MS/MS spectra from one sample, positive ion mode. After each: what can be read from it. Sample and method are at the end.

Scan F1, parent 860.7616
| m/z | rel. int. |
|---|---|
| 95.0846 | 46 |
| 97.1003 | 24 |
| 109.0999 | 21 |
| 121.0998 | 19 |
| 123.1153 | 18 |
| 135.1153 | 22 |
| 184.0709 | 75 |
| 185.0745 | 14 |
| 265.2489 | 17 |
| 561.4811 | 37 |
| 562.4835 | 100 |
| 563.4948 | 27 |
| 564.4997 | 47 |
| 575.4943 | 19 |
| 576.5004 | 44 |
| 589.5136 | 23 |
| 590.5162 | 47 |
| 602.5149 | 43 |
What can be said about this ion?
Fragments with one fitting formula: 135.1153 C10H15+, 123.1153 C9H15+, 121.0998 C9H13+, 109.0999 C8H13+, 97.1003 C7H13+, 95.0846 C7H11+. No confident formula. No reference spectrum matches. Retention time: 69.9 min.

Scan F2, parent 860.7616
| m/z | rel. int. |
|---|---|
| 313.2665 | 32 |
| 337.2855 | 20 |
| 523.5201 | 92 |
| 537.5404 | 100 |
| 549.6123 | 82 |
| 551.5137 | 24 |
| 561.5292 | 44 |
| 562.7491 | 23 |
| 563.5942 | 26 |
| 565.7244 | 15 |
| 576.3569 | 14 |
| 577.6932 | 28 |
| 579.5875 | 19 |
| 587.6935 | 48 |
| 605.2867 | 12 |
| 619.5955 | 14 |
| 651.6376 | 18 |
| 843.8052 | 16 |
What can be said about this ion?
Best ion formula, uncertain: C54H102NO6+. Retention time: 70.0 min.

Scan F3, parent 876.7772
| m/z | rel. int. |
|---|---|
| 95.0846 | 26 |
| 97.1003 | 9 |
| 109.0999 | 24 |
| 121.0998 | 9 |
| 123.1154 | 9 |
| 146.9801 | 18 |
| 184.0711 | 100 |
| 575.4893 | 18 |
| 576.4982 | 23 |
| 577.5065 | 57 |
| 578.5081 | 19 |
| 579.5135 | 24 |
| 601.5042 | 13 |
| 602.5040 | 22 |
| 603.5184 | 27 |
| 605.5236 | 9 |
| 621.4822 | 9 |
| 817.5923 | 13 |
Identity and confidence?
Fragments with one fitting formula: 123.1154 C9H15+, 121.0998 C9H13+, 109.0999 C8H13+, 97.1003 C7H13+, 95.0846 C7H11+. No confident formula. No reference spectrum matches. Retention time: 70.0 min.

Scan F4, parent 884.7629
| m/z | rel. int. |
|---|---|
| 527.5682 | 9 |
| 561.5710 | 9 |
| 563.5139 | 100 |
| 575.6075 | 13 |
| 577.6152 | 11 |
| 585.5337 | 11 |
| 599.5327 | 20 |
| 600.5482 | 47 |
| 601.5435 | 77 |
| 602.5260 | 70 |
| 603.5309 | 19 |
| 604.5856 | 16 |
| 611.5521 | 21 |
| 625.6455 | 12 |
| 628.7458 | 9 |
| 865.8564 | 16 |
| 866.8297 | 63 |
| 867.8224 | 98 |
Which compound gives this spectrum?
Best ion formula, uncertain: C56H102NO6+. Retention time: 70.0 min.

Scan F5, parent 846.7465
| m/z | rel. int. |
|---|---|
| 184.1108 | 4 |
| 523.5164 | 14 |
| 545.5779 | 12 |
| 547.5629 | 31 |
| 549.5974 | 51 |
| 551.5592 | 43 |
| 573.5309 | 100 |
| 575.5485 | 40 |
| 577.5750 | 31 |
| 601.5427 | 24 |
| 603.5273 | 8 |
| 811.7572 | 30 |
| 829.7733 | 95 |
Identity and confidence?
Best ion formula, uncertain: C53H100NO6+. Retention time: 70.0 min.

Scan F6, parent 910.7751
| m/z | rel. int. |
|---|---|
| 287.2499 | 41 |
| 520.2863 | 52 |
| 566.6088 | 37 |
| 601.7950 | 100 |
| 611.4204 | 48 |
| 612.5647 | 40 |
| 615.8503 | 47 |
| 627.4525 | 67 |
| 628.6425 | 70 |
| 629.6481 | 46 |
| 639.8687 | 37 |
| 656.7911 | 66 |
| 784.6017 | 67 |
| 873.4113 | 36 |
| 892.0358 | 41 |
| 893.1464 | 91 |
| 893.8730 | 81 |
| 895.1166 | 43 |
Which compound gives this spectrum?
Composition C58H104NO6+; not identified further. A better scan would help confirm this. Retention time: 70.0 min.

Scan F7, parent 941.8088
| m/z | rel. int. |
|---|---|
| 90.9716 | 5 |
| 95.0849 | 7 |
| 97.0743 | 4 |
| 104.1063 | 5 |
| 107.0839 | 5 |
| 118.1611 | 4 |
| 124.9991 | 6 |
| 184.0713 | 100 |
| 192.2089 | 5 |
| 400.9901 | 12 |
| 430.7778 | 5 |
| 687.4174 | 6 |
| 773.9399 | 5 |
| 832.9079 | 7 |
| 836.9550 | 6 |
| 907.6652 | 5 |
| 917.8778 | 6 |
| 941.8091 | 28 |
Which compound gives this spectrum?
Fragments with one fitting formula: 107.0839 C8H11+, 104.1063 C5H14NO+, 95.0849 C7H11+. No confident formula. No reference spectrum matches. Retention time: 70.0 min.

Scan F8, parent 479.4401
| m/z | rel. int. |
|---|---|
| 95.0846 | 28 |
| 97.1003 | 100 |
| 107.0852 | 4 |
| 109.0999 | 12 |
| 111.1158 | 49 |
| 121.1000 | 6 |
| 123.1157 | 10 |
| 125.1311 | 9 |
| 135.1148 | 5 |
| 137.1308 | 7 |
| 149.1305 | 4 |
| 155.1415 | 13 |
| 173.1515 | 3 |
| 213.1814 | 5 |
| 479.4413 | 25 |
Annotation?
Best ion formula, uncertain: C31H59O3+. Retention time: 70.1 min.
Peak formulas, by exact mass: 95.0846 C7H11+; 97.1003 C7H13+; 109.0999 C8H13+; 111.1158 C8H15+; 121.1000 C9H13+; 123.1157 C9H15+; 125.1311 C9H17+; 135.1148 C10H15+; 137.1308 C10H17+; 155.1415 C10H19O+; 479.4413 precursor

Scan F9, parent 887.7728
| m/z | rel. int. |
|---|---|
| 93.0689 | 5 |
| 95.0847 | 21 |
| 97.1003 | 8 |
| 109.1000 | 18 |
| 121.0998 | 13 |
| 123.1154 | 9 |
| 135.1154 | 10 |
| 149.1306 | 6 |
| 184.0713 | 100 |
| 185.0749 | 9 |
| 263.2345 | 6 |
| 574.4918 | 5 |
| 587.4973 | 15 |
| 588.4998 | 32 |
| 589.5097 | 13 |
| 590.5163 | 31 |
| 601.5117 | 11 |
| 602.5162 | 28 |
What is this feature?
Fragments with one fitting formula: 149.1306 C11H17+, 135.1154 C10H15+, 123.1154 C9H15+, 121.0998 C9H13+, 109.1000 C8H13+, 97.1003 C7H13+, 95.0847 C7H11+. No confident formula. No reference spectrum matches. Retention time: 70.1 min.

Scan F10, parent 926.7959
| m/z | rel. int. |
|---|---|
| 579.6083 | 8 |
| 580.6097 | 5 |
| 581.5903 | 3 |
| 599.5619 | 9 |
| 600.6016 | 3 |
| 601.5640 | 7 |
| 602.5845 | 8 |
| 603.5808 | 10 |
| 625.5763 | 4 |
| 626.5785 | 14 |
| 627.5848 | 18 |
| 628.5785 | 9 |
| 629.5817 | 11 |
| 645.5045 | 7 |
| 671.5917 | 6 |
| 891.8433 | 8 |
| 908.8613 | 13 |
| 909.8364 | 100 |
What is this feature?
Composition C59H106NO6+; not identified further. The selected precursor is its M+2 isotope peak. Retention time: 70.1 min.

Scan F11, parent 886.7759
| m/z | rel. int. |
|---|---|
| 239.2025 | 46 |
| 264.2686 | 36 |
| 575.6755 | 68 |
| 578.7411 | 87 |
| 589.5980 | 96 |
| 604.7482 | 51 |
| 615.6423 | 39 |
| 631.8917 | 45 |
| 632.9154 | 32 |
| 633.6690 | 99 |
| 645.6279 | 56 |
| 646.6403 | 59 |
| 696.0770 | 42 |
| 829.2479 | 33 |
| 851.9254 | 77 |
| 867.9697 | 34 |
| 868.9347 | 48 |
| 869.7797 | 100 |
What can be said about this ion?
Composition C56H104NO6+; not identified further. A better scan would help confirm this. Retention time: 70.1 min.

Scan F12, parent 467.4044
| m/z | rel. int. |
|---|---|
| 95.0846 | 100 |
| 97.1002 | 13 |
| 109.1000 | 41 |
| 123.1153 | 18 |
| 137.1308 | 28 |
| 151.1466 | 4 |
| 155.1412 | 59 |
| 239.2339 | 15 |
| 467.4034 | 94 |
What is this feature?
Best ion formula, uncertain: C29H55O4+. Retention time: 70.1 min.
Peak formulas, by exact mass: 95.0846 C7H11+; 97.1002 C7H13+; 109.1000 C8H13+; 123.1153 C9H15+; 137.1308 C10H17+; 155.1412 C10H19O+; 239.2339 C16H31O+; 467.4034 precursor

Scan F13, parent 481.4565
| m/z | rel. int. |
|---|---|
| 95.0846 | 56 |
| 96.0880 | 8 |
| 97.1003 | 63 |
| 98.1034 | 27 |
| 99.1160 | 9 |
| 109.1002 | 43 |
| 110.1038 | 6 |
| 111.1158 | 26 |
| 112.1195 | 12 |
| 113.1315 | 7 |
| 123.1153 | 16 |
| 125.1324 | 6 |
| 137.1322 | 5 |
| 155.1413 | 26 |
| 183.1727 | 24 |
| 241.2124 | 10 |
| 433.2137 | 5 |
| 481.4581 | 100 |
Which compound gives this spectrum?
Candidate ion formulas, none certain: C31H61O3+ (61% of fragment height). The first would be C31H60O3 as [M+H]+. Under C31H61O3+: peaks explained: 183.1727 C12H23O+, 155.1413 C10H19O+, 123.1153 C9H15+, 113.1315 C8H17+, 111.1158 C8H15+, 109.1002 C8H13+, 99.1160 C7H15+, 97.1003 C7H13+, 95.0846 C7H11+. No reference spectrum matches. Retention time: 70.1 min.

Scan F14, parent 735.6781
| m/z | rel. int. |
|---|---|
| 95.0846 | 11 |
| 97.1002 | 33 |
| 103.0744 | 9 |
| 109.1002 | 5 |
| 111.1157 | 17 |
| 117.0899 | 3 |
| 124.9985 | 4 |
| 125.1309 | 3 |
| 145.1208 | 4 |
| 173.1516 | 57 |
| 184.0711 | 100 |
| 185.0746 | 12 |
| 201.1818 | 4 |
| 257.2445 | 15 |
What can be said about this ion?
Fragments with one fitting formula: 173.1516 C10H21O2+, 111.1157 C8H15+, 109.1002 C8H13+, 103.0744 C5H11O2+, 97.1002 C7H13+, 95.0846 C7H11+. No confident formula. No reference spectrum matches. Retention time: 70.2 min.

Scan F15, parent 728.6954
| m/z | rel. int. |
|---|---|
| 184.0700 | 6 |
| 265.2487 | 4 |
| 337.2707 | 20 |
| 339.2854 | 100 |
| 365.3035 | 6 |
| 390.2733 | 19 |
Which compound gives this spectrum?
Candidate ion formulas, none certain: C50H91NNa+ (51% of fragment height). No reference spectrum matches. Retention time: 70.2 min.

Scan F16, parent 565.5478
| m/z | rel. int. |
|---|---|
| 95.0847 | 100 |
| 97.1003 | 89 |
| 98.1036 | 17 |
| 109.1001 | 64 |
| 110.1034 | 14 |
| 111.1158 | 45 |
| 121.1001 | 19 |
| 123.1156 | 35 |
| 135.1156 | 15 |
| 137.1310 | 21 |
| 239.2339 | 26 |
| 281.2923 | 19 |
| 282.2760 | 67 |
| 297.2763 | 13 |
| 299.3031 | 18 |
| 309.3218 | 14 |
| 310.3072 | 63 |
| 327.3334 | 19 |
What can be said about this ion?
Fragments with one fitting formula: 137.1310 C10H17+, 135.1156 C10H15+, 123.1156 C9H15+, 121.1001 C9H13+, 111.1158 C8H15+, 109.1001 C8H13+, 97.1003 C7H13+, 95.0847 C7H11+. No confident formula. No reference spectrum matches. Retention time: 70.2 min.

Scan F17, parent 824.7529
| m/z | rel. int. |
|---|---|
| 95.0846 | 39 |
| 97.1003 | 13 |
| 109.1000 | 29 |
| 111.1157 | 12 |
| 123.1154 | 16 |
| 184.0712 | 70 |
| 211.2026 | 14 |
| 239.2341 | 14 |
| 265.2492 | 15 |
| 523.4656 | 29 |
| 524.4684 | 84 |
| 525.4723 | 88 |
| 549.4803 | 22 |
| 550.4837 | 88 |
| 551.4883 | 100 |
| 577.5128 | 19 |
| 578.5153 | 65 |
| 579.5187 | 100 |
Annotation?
Fragments with one fitting formula: 123.1154 C9H15+, 111.1157 C8H15+, 109.1000 C8H13+, 97.1003 C7H13+, 95.0846 C7H11+. No confident formula. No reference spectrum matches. Retention time: 70.3 min.

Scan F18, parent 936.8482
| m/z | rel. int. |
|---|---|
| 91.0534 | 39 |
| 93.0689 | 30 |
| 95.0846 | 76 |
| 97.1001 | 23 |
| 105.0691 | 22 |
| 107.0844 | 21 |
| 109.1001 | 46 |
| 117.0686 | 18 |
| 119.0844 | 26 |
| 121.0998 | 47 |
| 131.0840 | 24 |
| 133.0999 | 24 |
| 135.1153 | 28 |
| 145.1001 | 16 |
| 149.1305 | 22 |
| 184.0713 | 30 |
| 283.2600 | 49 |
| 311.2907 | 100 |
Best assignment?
Fragments with one fitting formula: 149.1305 C11H17+, 135.1153 C10H15+, 133.0999 C10H13+, 131.0840 C10H11+, 121.0998 C9H13+, 119.0844 C9H11+, 117.0686 C9H9+, 109.1001 C8H13+, 107.0844 C8H11+, 105.0691 C8H9+, 97.1001 C7H13+, 95.0846 C7H11+, 93.0689 C7H9+, 91.0534 C7H7+. No confident formula. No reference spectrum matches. Retention time: 70.3 min.

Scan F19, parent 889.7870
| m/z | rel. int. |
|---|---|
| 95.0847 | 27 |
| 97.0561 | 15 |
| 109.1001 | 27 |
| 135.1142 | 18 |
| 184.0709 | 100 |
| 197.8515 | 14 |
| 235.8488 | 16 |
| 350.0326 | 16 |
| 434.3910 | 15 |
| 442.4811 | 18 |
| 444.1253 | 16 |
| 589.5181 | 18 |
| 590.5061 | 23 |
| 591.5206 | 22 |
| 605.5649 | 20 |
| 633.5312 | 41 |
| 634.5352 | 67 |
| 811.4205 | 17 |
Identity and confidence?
Fragments with one fitting formula: 109.1001 C8H13+, 95.0847 C7H11+. No confident formula. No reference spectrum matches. Retention time: 70.3 min.

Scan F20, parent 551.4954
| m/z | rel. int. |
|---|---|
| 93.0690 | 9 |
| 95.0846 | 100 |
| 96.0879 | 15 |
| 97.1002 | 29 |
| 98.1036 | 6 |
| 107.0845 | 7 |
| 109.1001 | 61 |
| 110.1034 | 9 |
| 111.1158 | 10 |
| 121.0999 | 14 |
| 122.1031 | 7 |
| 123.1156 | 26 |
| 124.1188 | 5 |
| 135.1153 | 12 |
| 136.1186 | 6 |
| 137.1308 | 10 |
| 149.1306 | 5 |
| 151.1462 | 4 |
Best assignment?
Fragments with one fitting formula: 149.1306 C11H17+, 137.1308 C10H17+, 135.1153 C10H15+, 123.1156 C9H15+, 121.0999 C9H13+, 111.1158 C8H15+, 109.1001 C8H13+, 107.0845 C8H11+, 97.1002 C7H13+, 95.0846 C7H11+, 93.0690 C7H9+. No confident formula. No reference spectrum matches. Retention time: 70.4 min.

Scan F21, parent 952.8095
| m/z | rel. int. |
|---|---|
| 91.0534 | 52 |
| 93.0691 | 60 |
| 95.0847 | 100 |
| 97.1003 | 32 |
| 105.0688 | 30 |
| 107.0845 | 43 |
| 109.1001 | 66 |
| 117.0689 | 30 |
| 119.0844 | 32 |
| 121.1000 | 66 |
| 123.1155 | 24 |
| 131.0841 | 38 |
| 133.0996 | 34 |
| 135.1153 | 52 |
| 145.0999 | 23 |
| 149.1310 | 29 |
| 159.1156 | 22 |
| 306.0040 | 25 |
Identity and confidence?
Fragments with one fitting formula: 149.1310 C11H17+, 145.0999 C11H13+, 135.1153 C10H15+, 133.0996 C10H13+, 131.0841 C10H11+, 123.1155 C9H15+, 121.1000 C9H13+, 119.0844 C9H11+, 117.0689 C9H9+, 109.1001 C8H13+, 107.0845 C8H11+, 105.0688 C8H9+, 97.1003 C7H13+, 95.0847 C7H11+, 93.0691 C7H9+, 91.0534 C7H7+. No confident formula. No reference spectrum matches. Retention time: 70.4 min.

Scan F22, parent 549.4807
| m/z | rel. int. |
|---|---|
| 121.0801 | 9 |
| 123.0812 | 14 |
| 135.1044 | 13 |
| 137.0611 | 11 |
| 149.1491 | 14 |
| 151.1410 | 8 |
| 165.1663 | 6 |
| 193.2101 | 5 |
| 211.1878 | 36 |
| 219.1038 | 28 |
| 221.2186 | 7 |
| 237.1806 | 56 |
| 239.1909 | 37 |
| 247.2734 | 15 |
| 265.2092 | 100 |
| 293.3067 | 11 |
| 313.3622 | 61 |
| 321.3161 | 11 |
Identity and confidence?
Composition C35H65O4+; not identified further. A better scan would help confirm this. Some main peaks are unassigned, so the spectrum may be mixed. Retention time: 70.5 min.

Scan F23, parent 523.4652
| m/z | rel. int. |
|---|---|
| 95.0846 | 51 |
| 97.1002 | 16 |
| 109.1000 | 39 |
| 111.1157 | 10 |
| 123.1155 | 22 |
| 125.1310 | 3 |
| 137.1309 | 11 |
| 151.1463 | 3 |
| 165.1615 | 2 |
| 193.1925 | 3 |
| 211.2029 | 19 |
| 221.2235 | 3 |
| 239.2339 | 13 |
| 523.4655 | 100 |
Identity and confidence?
Best ion formula, uncertain: C33H63O4+. Retention time: 70.5 min.
Peak formulas, by exact mass: 95.0846 C7H11+; 97.1002 C7H13+; 109.1000 C8H13+; 111.1157 C8H15+; 123.1155 C9H15+; 125.1310 C9H17+; 137.1309 C10H17+; 151.1463 C11H19+; 193.1925 C14H25+; 211.2029 C14H27O+; 221.2235 C16H29+; 239.2339 C16H31O+; 523.4655 precursor

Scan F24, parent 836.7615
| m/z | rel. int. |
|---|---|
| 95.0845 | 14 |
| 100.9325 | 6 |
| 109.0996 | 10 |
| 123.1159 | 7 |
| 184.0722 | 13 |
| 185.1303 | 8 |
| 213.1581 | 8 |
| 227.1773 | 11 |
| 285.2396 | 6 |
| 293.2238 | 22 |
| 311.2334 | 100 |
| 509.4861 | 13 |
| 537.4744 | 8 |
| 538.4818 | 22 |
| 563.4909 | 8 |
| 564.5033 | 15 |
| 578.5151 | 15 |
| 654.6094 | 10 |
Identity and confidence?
Best ion formula, uncertain: C52H102NO6+. Retention time: 70.6 min.
Peak formulas, by exact mass: 95.0845 C7H11+; 109.0996 C8H13+; 123.1159 C9H15+; 185.1303 C14H17+; 227.1773 C17H23+; 285.2396 C17H33O3+; 293.2238 C22H29+; 311.2334 C22H31O+; 509.4861 C33H65O3+

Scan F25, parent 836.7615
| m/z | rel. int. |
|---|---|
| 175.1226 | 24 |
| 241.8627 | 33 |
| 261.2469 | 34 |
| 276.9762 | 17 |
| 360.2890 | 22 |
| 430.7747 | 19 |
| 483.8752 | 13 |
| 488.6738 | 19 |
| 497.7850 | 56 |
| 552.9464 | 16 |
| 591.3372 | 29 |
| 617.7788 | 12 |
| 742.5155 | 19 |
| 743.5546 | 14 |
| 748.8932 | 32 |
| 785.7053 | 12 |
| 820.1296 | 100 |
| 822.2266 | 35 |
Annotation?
Composition C52H102NO6+; not identified further. A better scan would help confirm this. Retention time: 70.6 min.

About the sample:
Source: Homo sapiens
Instrument: LTQ Orbitrap Velos
Study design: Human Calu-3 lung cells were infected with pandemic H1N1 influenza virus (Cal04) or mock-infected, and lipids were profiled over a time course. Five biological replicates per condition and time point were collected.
Strain: Calu-3
Extract: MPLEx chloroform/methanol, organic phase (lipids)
Treatment: pandemic H1N1 influenza virus (Cal04)
Time: 24 h
Material: cultured lung cells, lipid extract
Method: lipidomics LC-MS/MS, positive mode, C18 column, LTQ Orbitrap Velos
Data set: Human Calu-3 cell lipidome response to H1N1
